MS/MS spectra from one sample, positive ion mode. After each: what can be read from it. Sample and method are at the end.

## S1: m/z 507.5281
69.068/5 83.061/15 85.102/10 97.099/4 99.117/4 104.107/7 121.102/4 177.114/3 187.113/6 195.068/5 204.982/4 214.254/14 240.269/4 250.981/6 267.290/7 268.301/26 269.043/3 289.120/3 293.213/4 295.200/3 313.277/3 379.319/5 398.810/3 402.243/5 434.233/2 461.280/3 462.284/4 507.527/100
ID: Formula candidates: C33H67N2O+ (57% of fragment height). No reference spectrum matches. tR 982 s.

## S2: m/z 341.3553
57.070/10 [C4H9+] 58.062/1 71.087/8 [C5H11+] 72.009/1 74.097/31 [C4H12N+] 85.099/3 99.008/4 117.103/3 [C5H13N2O+] 117.115/1 125.096/1 153.085/2 202.116/1 242.284/11 242.816/1 277.203/1 309.173/2 341.354/100 [C21H45N2O+ precursor]
ID: Ion formula probably C21H45N2O+. The call may need more than this one scan. Confidence 0.62. tR 986 s.
Ranked candidates for C21H44N2O [M+H]+: 37% 1-dodecyl-3-octylurea, CCCCCCCCCCCCNC(=O)NCCCCCCCC | 63% not listed

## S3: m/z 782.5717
86.097/17 [C5H12N+] 104.109/5 146.982/20 [C2H5NaO4P+] 184.075/100 184.125/2 467.250/2 504.342/2 526.327/2 577.516/6 599.502/40 [C37H68NaO4+] 600.503/5 723.495/40 [C39H73NaO8P+ (C3H9N lost)] 724.496/5 782.571/48 [C42H82NNaO8P+ precursor]
ID: Ion formula probably C42H82NNaO8P+. Confidence 0.64. tR 992 s.

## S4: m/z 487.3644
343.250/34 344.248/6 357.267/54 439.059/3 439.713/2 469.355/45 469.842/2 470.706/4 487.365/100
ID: Formula candidates: C27H51O7+ (50% of fragment height). Top candidate: [M+H]+ of C27H50O7. Assuming C27H51O7+: main product ions: 469.355 C27H49O6+, 357.267 C20H37O5+, 343.250 C19H35O5+. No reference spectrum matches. tR 994 s.

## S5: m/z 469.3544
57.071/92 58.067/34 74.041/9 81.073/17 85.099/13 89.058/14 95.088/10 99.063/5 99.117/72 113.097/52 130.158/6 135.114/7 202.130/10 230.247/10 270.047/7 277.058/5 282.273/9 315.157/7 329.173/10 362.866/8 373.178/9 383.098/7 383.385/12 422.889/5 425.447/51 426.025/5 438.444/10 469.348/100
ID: Formula: undetermined. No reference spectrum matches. tR 997 s.

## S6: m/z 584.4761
57.070/9 [C4H9+] 69.068/5 71.086/13 [C5H11+] 83.087/5 85.103/6 86.103/10 89.060/100 [C4H9O2+] 99.119/6 113.132/8 133.086/88 [C6H13O3+] 134.094/6 139.112/7 [C9H15O+] 144.080/12 177.114/13 [C8H17O4+] 197.227/6 [C14H29+] 237.077/5 283.178/6 285.292/6 311.257/7 348.097/7 371.225/14 434.237/6 447.265/6 457.242/6 539.451/6 549.491/11 567.450/19 [C30H63O9+ (NH3 lost)] 568.444/8 [C29H62NO9+ (CH4 lost)]
ID: Tentatively CCCCCCCCCCCCCCOCCOCCOCCOCCOCCOCCOCCOCCO or a related isomer (C30H62O9, [M+NH4]+). Class: Organooxygen compounds. Confidence 0.66. tR 1002 s.
Ranked candidates for C30H62O9 [M+NH4]+: 66% CCCCCCCCCCCCCCOCCOCCOCCOCCOCCOCCOCCOCCO | 34% not listed

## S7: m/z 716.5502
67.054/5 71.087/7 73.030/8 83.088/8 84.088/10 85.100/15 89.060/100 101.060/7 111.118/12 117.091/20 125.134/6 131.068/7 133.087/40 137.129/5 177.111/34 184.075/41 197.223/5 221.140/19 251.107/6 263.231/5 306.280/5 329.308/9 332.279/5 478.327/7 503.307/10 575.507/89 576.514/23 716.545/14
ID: Formula: undetermined. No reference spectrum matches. tR 1004 s.

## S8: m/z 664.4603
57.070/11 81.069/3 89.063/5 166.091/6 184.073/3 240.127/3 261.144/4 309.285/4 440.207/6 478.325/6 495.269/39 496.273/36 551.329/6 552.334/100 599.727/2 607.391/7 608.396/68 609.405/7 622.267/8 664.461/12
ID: Mass differences fit C4H8 to 608.396. Formula: undetermined. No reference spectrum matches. tR 1010 s.

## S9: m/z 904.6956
57.069/3 59.050/100 [C3H7O+] 95.087/5 101.096/5 [C6H13O+] 115.079/7 115.113/62 [C7H15O+] 117.093/19 [C6H13O2+] 173.155/62 [C10H21O2+] 175.128/3 189.147/4 231.196/11 [C13H27O3+] 233.173/3 313.303/3 354.005/6 362.016/3 447.429/4 452.496/6 453.479/7 479.489/3 480.501/3 484.348/4 [C23H50NO9+] 551.331/3 579.376/3 661.289/3 751.856/5 780.550/4 896.019/5 904.693/8 [C46H98NO15+ precursor]
ID: Ion formula probably C46H98NO15+. Confidence 0.59. tR 1013 s.
Ranked candidates for C46H94O15 [M+NH4]+: 30% CCCCOCC(C)OCC(C)OCC(C)OCC(C)OCC(C)OCC(C)OCC(C)OCC(C)OCC(C)OCC(C)OCC(C)OCC(C)OCC(C)OCC(C)O | 16% CCCCOC(C)COC(C)COC(C)COC(C)COC(C)COC(C)COC(C)COC(C)COC(C)COC(C)COC(C)COC(C)COC(C)COC(C)CO | 54% not listed

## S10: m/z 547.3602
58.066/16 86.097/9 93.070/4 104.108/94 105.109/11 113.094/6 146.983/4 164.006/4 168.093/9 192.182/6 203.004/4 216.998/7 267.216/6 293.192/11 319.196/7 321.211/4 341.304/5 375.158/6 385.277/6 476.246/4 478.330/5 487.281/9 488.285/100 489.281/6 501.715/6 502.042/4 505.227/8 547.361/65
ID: Ion formula C26H54NNaO7P+; adduct and structure open. Class: Glycerophospholipids. What was isolated is the M+1 isotope of that ion. Confidence 0.92. tR 1019 s.

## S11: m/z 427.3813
57.070/80 [C4H9+] 71.031/8 71.086/27 [C5H11+] 83.086/7 [C6H11+] 85.049/11 85.101/23 [C6H13+] 91.024/6 93.069/5 95.085/5 [C7H11+] 97.046/11 99.063/81 113.077/14 113.132/12 121.101/17 [C9H13+] 139.111/26 140.114/11 141.110/11 167.109/6 171.153/6 183.071/7 185.118/100 [C10H17O3+] 186.221/11 187.226/12 188.223/5 197.232/6 283.282/20 297.298/15 339.348/10
ID: C26H51O4+; most likely C26H50O4 as [M+H]+. No structure assigned. Class: Fatty Acyls. Confidence 0.90. tR 1019 s.

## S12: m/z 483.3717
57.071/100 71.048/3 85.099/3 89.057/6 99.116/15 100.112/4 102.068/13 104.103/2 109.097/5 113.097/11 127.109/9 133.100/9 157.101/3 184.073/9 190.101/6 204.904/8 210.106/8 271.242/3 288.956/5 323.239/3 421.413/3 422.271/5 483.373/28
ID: Formula: undetermined. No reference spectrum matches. tR 1021 s.

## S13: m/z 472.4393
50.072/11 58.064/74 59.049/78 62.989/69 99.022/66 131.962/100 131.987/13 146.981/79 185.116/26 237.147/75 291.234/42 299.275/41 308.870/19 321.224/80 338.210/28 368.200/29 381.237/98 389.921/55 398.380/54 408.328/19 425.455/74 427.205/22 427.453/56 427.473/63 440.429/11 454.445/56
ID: Ion formula probably C28H58NO4+. Some main peaks are unassigned, so the spectrum may be mixed. tR 1024 s.

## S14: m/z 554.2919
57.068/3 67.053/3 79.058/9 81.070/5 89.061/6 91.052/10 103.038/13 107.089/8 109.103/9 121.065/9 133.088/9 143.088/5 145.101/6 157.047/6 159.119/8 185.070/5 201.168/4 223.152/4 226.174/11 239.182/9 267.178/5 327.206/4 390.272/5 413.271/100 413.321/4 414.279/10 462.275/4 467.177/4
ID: Mass differences fit C2H8NO4P to 413.271. Formula: undetermined. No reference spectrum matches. tR 1033 s.

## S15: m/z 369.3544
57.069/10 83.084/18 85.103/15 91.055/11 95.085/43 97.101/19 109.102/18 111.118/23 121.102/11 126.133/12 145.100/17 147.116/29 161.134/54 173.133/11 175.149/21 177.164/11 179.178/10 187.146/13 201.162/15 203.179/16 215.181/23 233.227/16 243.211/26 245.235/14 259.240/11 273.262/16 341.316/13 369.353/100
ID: Ion formula C27H45+; adduct and structure open. tR 1039 s.

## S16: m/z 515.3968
57.071/100 [C4H9+] 83.049/3 86.097/6 89.061/2 99.118/22 [C7H15+] 127.111/7 197.150/2 245.176/6 [C13H25O4+] 295.197/6 371.281/71 [C21H39O5+] 372.284/4 478.334/5 479.332/3 497.384/6 515.404/3
ID: Tentatively CCCCC(CC)C(=O)OCC(CO)(COC(=O)C(CC)CCCC)COC(=O)C(CC)CCCC or a related isomer (C29H54O7, [M+H]+). Class: Fatty Acyls. Confidence 0.51. tR 1040 s.
Ranked candidates for C29H54O7 [M+H]+: 28% CCCCC(CC)C(=O)OCC(CO)(COC(=O)C(CC)CCCC)COC(=O)C(CC)CCCC | 8% CCCC(CCC)C(=O)OCC(CO)(COC(=O)C(CCC)CCC)COC(=O)C(CCC)CCC (in silico) | 64% not listed

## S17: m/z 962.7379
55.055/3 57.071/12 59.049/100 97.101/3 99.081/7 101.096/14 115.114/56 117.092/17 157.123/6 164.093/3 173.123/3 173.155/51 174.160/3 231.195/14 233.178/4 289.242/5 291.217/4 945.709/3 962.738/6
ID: Formula: undetermined. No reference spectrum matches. tR 1046 s.

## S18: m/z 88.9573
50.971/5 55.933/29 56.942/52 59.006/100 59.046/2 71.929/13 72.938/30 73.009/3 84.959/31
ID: Reads as inorganic or metal-containing ion. Confidence 0.65. tR 1085 s.

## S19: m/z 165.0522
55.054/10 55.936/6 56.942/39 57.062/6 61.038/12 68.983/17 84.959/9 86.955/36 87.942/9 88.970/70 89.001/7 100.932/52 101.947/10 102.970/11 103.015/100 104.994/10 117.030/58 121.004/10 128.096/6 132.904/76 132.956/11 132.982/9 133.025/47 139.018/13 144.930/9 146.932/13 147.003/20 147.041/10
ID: Mass differences fit H2O to 147.041, CH4O to 133.025. Formula: undetermined. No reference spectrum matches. tR 1090 s.

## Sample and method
Organism or sample type: Mus musculus
Mass spectrometer: 6545 Q-TOF LC/MS
Extract: chloroform-methanol-water (1:3:1)
Material: bronchoalveolar lavage fluid
Health: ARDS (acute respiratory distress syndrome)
Treatment: IL-10 engineered extracellular vesicles
Latitude and longitude as deposited: 40.00 N, 83.02 W
Study: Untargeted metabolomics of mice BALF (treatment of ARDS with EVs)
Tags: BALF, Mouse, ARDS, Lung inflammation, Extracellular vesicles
